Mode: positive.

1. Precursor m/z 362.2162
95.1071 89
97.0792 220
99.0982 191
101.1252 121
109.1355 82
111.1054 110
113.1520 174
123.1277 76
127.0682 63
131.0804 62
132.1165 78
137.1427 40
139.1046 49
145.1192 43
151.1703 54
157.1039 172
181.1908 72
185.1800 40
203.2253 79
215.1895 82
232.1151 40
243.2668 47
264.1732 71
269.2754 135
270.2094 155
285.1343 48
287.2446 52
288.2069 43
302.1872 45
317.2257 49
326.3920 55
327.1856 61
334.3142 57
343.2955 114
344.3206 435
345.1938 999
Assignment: Composition C17H32NO7+; not identified further. This scan alone may not settle the call. Retention time: 401 s.

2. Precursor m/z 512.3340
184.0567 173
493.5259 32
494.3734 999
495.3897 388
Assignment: Best ion formula, uncertain: C24H51NO8P+. This scan alone may not settle the call. Some main peaks are unassigned, so the spectrum may be mixed. Retention time: 404 s.

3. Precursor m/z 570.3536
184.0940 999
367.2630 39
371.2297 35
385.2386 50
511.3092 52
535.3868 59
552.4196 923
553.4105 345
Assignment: Best ion formula, uncertain: C30H53NO7P+. This scan alone may not settle the call. Some main peaks are unassigned, so the spectrum may be mixed. Retention time: 410 s.

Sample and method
Species: Homo sapiens
Instrument: LTQ Velos ETD
Preparation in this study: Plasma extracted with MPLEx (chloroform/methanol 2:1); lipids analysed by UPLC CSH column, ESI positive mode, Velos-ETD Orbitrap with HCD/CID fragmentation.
This injection: material: blood plasma; method: LC-MS/MS lipidomics, positive mode
Dataset: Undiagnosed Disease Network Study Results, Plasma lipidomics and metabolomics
